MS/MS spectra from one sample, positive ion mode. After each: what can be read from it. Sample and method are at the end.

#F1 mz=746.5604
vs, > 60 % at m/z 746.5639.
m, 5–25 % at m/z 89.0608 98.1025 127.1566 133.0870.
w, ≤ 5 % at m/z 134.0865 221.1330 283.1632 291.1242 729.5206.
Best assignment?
Best ion formula, uncertain: C37H80NO13+. A better scan would help confirm this. RT 2.6 min.

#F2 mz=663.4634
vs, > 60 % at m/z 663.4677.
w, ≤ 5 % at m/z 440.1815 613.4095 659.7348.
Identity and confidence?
Composition C33H68NaO11+; not identified further. Another ion of the same compound would help confirm this. RT 2.6 min.

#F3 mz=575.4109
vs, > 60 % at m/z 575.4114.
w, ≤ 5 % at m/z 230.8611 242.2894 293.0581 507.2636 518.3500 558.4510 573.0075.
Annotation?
Composition C29H60NaO9+; not identified further. Another ion of the same compound would help confirm this. RT 2.7 min.

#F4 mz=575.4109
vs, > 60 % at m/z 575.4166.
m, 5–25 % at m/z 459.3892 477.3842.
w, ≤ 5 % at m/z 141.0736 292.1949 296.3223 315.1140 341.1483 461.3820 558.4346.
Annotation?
Best ion formula, uncertain: C29H60NaO9+. Another ion of the same compound would help confirm this. RT 2.7 min.

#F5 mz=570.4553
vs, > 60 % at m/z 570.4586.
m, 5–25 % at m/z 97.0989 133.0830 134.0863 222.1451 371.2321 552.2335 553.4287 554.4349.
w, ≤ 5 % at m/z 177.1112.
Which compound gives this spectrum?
Best ion formula, uncertain: C29H64NO9+. A better scan would help confirm this. RT 2.7 min.

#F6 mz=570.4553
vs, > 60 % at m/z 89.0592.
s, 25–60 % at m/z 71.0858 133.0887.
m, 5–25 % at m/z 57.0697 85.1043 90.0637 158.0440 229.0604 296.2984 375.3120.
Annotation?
Best ion formula, uncertain: C29H64NO9+. Confidence 0.75. RT 2.7 min.
Assigned peaks: 158.0440 C6H8NO4+ | 89.0592 C4H9O2+ | 71.0858 C5H11+ | 57.0697 C4H9+

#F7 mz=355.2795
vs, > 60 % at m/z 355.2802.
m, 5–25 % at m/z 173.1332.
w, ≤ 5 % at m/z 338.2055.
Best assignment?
Reads as siloxane background ion. A better scan would help confirm this. Confidence 0.91. RT 2.8 min.

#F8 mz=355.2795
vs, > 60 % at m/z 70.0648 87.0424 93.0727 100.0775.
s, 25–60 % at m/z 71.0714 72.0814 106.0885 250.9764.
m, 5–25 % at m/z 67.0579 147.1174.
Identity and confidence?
Reads as siloxane background ion. A better scan would help confirm this. Confidence 0.92. RT 2.8 min.

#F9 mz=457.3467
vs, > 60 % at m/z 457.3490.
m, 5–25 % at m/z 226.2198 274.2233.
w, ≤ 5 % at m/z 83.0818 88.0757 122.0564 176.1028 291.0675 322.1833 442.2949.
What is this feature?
Fragments with one fitting formula: 88.0757 C4H10NO+. RT 2.8 min.

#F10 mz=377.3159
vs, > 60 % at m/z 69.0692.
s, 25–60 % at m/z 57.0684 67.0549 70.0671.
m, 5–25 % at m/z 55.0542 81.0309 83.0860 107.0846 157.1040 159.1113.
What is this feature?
Fragments with one fitting formula: 83.0860 C6H11+, 69.0692 C5H9+, 67.0549 C5H7+, 57.0684 C4H9+, 55.0542 C4H7+. Formula candidates: C23H41N2O2+, score 0.33. RT 2.8 min.

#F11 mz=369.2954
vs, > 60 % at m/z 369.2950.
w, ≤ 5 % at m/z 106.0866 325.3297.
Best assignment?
Reads as siloxane background ion. A better scan would help confirm this. Confidence 0.91. RT 2.9 min.

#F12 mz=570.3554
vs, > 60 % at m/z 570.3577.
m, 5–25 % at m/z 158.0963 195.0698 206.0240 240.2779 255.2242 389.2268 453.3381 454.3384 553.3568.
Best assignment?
Fragments with one fitting formula: 158.0963 C11H12N+. RT 2.9 min.

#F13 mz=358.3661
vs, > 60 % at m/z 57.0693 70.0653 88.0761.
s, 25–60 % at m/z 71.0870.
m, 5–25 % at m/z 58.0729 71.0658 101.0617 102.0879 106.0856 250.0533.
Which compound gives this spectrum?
Best ion formula, uncertain: C22H48NO2+. A better scan would help confirm this. Confidence 0.90. RT 2.9 min.
Assigned peaks: 106.0856 C4H12NO2+ | 88.0761 C4H10NO+ | 70.0653 C4H8N+ | 57.0693 C4H9+

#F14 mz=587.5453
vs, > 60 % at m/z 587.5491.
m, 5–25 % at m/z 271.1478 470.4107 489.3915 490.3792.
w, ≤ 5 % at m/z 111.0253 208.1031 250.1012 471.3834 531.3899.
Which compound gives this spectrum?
Best ion formula, uncertain: C36H72N2NaO2+. Another ion of the same compound would help confirm this. RT 2.9 min.

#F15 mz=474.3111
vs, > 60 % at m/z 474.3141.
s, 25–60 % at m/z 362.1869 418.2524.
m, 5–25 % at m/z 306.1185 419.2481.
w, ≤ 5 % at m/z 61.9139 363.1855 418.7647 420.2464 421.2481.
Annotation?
Ion C28H45NO3P+, likely [M+H]+ of C28H44NO3P; structure open. A better scan would help confirm this. Confidence 0.70. RT 3.0 min.
Ranked candidates for C28H44NO3P [M+H]+: CC(C)(C)c1ccc(OP(N)(=O)Oc2ccc(C(C)(C)C)cc2C(C)(C)C)c(C(C)(C)C)c1 (in silico), p=13% | something else, p=87%
Assigned peaks: 474.3141 C28H45NO3P+ precursor | 418.2524 C24H37NO3P+ | 362.1869 C20H29NO3P+

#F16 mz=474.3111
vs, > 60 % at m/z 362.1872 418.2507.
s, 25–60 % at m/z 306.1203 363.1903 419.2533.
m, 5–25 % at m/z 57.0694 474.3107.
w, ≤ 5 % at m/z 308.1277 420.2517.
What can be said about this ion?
Best ion formula, uncertain: C28H45NO3P+. Confidence 0.53. RT 3.0 min.
Ranked candidates for C28H44NO3P [M+H]+: CC(C)(C)c1ccc(OP(N)(=O)Oc2ccc(C(C)(C)C)cc2C(C)(C)C)c(C(C)(C)C)c1 (in silico), p=13% | something else, p=87%
Assigned peaks: 474.3107 C28H45NO3P+ precursor | 418.2507 C24H37NO3P+ | 362.1872 C20H29NO3P+ | 57.0694 C4H9+

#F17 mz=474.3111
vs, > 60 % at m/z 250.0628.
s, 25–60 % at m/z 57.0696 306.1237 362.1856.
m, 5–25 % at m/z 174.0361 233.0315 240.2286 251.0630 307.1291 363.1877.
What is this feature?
Ion C28H45NO3P+, likely [M+H]+ of C28H44NO3P; structure open. Confidence 0.75. RT 3.0 min.
Ranked candidates for C28H44NO3P [M+H]+: CC(C)(C)c1ccc(OP(N)(=O)Oc2ccc(C(C)(C)C)cc2C(C)(C)C)c(C(C)(C)C)c1 (in silico), p=18% | something else, p=82%
Assigned peaks: 362.1856 C20H29NO3P+ | 306.1237 C16H21NO3P+ | 57.0696 C4H9+

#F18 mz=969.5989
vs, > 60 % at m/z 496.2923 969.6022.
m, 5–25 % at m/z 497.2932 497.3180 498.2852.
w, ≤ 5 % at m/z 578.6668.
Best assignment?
Best ion formula, uncertain: C56H88N2NaO6P2+. Another ion of the same compound would help confirm this. Confidence 0.79. RT 3.0 min.

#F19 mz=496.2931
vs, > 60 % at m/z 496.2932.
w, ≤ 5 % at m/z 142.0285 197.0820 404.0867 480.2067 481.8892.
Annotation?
Best ion formula, uncertain: C28H44NNaO3P+. Another ion of the same compound would help confirm this. RT 3.0 min.

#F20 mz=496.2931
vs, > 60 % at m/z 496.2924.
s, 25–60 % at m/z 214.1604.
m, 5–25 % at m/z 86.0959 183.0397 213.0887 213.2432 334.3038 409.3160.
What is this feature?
Ion C28H44NNaO3P+, likely [M+Na]+ of C28H44NO3P; structure open. Another ion of the same compound would help confirm this. Confidence 0.70. RT 3.0 min.
Assigned peaks: 496.2924 C28H44NNaO3P+ precursor | 214.1604 C15H20N+ | 86.0959 C5H12N+

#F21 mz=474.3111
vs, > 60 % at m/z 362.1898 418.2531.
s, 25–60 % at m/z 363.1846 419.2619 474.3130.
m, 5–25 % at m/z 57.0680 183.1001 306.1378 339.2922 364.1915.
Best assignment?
Ion C28H45NO3P+, likely [M+H]+ of C28H44NO3P; structure open. A better scan would help confirm this. Confidence 0.70. RT 3.0 min.
Ranked candidates for C28H44NO3P [M+H]+: CC(C)(C)c1ccc(OP(N)(=O)Oc2ccc(C(C)(C)C)cc2C(C)(C)C)c(C(C)(C)C)c1 (in silico), p=13% | something else, p=87%
Assigned peaks: 474.3130 C28H45NO3P+ precursor | 418.2531 C24H37NO3P+ | 362.1898 C20H29NO3P+ | 57.0680 C4H9+

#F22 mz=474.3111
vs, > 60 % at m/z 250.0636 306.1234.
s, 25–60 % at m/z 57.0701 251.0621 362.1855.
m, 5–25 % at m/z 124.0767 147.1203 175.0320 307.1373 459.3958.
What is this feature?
Ion C28H45NO3P+, likely [M+H]+ of C28H44NO3P; structure open. Confidence 0.72. RT 3.0 min.
Ranked candidates for C28H44NO3P [M+H]+: CC(C)(C)c1ccc(OP(N)(=O)Oc2ccc(C(C)(C)C)cc2C(C)(C)C)c(C(C)(C)C)c1 (in silico), p=18% | something else, p=82%
Assigned peaks: 362.1855 C20H29NO3P+ | 306.1234 C16H21NO3P+ | 57.0701 C4H9+

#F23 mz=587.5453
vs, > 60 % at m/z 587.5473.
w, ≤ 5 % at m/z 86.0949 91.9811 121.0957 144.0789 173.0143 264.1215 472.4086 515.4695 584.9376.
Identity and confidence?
Best ion formula, uncertain: C36H72N2NaO2+. Another ion of the same compound would help confirm this. Confidence 0.75. RT 3.0 min.
Assigned peaks: 587.5473 C36H72N2NaO2+ precursor | 472.4086 C29H55NNaO2+ | 121.0957 C4H13N2O2+ | 86.0949 C5H12N+

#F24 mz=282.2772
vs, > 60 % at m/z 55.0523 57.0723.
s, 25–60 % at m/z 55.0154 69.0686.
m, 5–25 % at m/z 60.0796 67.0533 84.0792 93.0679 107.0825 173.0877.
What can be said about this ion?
Composition C18H36NO+; not identified further. A better scan would help confirm this. Much of the strong signal is not assigned to this ion. RT 3.0 min.

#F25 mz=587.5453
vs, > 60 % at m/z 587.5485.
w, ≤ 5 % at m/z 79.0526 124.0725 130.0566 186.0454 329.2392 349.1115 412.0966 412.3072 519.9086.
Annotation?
Best ion formula, uncertain: C36H72N2NaO2+. Another ion of the same compound would help confirm this. RT 3.0 min.

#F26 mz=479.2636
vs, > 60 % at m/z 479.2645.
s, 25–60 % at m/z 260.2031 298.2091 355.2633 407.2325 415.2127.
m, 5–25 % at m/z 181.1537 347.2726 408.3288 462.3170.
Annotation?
Best ion formula, uncertain: C28H41NaO3P+. Another ion of the same compound would help confirm this. RT 3.0 min.

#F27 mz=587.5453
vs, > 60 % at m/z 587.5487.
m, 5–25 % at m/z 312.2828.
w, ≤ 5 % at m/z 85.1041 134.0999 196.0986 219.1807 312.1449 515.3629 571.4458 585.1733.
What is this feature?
Best ion formula, uncertain: C36H72N2NaO2+. Another ion of the same compound would help confirm this. RT 3.1 min.

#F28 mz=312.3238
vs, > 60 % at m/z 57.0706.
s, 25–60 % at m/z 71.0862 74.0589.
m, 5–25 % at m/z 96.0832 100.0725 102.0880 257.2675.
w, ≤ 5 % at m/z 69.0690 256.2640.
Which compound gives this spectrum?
Ion C20H42NO+, likely [M+H]+ of C20H41NO; structure open. Confidence 0.89. RT 3.1 min.
Ranked candidates for C20H41NO [M+H]+: Icosanamide, CCCCCCCCCCCCCCCCCCCC(N)=O, p=14% | N-heptadecylpropanamide, CCCCCCCCCCCCCCCCCNC(=O)CC, p=4% | N-dodecyl-4,5-dimethylhexanamide, CCCCCCCCCCCCNC(=O)CCC(C)C(C)C, p=4% | something else, p=78%
Assigned peaks: 256.2640 C16H34NO+ | 74.0589 C3H8NO+ | 71.0862 C5H11+ | 57.0706 C4H9+

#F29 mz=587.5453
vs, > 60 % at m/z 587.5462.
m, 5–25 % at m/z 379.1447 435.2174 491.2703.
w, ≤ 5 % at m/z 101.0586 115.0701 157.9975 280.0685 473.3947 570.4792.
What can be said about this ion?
Composition C36H72N2NaO2+; not identified further. Another ion of the same compound would help confirm this. RT 3.1 min.

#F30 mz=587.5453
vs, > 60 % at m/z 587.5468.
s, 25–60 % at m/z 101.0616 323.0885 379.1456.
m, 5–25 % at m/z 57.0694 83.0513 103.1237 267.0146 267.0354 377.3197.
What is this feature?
Composition C36H72N2NaO2+; not identified further. Another ion of the same compound would help confirm this. RT 3.1 min.

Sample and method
Organism or sample type: Antarctic bacteria
Acquired on: Agilent QTOF
Study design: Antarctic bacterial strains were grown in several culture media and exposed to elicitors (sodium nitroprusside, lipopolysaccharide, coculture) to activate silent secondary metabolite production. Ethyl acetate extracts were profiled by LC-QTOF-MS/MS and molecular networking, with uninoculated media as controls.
This injection: medium: IMA; treatment: untreated control
Project: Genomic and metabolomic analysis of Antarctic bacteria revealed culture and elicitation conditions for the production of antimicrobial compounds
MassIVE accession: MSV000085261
